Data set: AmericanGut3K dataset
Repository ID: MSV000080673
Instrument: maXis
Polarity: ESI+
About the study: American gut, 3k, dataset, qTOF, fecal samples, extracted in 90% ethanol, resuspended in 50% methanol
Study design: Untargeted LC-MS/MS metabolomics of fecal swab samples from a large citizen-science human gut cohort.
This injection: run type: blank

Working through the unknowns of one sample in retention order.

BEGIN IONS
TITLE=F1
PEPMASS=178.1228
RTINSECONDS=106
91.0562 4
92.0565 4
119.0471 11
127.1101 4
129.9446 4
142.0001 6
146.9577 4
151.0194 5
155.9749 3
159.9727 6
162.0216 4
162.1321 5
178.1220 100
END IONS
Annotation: Ion formula C11H16NO+; adduct and structure open. A better scan would help confirm this.

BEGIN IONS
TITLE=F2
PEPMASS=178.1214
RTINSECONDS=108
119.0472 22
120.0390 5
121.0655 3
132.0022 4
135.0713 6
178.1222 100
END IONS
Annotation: Tentative composition C11H16NO+. A better scan would help confirm this.

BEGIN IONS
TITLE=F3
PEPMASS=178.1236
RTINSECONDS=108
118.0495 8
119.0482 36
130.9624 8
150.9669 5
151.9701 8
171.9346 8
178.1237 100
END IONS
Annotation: Ion formula C11H16NO+; adduct and structure open. A better scan would help confirm this.

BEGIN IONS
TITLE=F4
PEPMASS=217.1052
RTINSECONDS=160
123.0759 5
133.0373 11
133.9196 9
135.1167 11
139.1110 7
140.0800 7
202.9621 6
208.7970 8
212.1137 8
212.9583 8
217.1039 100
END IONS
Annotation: Tentative composition C9H14N4NaO+. A better scan would help confirm this.

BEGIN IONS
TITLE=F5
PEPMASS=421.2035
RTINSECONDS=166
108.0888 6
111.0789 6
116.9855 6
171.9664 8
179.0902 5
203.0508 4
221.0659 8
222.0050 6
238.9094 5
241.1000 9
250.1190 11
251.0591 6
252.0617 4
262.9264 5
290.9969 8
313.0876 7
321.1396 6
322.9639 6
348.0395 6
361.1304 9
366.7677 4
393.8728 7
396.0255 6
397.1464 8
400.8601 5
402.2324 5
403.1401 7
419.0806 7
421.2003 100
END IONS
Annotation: Ion formula C17H34NaO10+; adduct and structure open. Another ion of the same compound would help confirm this.

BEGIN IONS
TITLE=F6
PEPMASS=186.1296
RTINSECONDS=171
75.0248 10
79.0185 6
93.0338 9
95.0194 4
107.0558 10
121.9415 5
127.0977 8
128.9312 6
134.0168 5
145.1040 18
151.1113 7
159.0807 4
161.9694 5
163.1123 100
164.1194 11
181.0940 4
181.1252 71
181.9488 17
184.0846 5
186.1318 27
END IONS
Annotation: No formula scored well. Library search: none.

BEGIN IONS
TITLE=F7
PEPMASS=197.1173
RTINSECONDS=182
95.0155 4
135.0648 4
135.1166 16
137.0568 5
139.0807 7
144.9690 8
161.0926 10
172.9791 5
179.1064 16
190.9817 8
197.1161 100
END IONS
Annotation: [M+H]+ of C11H16O3; best candidate, uncertain: Loliolide, CC1(C)CC(O)CC2(C)OC(=O)C=C12.

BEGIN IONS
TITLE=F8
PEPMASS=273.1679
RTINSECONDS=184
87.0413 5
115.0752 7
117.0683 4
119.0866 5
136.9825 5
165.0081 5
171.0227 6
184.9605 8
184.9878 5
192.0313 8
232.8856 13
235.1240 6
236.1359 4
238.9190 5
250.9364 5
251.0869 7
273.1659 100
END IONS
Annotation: Tentative composition C12H26NaO5+. A better scan would help confirm this.

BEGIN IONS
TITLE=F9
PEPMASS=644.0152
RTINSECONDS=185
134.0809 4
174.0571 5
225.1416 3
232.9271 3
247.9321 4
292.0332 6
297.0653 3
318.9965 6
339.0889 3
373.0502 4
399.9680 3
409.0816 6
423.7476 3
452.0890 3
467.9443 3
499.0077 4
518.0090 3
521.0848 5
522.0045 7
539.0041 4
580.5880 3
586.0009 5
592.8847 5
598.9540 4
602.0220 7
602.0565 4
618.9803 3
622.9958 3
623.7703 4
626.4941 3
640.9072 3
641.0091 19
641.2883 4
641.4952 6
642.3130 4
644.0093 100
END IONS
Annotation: Precursor loses C2H7N to 598.9540. Low-mass fragments fit 134.0809 C5H12NO3+. No formula scored well. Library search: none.

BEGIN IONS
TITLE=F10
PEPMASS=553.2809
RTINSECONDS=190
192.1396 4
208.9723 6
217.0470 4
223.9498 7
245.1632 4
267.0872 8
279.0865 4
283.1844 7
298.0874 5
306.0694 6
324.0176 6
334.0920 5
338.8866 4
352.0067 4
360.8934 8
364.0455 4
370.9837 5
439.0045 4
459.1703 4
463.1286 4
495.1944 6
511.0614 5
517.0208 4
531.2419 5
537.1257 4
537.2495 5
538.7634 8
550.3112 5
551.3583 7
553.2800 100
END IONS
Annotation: Tentative composition C23H46NaO13+. Another ion of the same compound would help confirm this.

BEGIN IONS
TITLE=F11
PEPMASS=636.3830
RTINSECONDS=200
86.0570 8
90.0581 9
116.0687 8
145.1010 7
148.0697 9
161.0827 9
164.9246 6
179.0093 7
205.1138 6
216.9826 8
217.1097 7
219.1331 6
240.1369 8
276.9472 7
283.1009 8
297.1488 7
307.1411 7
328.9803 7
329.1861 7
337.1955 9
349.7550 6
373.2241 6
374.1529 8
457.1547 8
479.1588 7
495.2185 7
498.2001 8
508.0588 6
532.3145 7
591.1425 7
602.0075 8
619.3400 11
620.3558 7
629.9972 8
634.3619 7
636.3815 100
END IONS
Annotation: Tentative composition C27H58NO15+. A better scan would help confirm this.

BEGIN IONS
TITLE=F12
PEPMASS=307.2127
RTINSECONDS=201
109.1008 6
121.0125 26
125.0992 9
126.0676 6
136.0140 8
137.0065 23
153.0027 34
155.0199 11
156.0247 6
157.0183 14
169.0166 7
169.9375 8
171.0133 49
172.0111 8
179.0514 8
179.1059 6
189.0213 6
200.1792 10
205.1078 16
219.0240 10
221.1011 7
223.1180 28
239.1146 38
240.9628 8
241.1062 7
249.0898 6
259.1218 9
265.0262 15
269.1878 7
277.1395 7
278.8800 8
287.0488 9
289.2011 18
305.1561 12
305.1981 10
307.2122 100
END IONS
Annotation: Precursor loses H2O to 289.2011. Low-mass fragments fit 109.1008 C8H13+. No formula scored well. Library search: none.

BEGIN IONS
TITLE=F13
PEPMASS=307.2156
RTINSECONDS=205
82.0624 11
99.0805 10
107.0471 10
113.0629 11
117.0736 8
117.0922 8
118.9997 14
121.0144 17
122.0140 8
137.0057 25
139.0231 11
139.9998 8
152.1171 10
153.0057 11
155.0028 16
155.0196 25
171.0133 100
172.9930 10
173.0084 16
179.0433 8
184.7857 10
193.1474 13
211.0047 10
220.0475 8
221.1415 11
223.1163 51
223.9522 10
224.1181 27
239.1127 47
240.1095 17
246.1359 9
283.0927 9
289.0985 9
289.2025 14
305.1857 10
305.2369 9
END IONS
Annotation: No formula scored well. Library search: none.

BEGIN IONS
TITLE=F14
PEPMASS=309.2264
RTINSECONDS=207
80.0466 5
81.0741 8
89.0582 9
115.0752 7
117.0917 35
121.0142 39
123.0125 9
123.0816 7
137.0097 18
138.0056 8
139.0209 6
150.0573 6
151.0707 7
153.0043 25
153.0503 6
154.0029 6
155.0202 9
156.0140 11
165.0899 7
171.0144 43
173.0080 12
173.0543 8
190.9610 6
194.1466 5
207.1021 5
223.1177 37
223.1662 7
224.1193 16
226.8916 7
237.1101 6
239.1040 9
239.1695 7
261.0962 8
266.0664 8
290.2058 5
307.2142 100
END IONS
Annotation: Low-mass fragments fit 117.0917 C6H13O2+. No formula scored well. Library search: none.

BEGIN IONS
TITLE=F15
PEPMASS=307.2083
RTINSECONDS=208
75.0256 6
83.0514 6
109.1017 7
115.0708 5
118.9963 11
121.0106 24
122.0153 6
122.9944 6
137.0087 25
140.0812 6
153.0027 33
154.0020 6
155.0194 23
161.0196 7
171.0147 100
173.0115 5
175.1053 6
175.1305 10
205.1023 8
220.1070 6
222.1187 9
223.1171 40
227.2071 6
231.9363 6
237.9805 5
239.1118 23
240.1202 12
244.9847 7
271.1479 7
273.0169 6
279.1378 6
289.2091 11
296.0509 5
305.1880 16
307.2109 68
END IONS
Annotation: Low-mass fragments fit 140.0812 C6H10N3O+, 109.1017 C8H13+. No formula scored well. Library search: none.
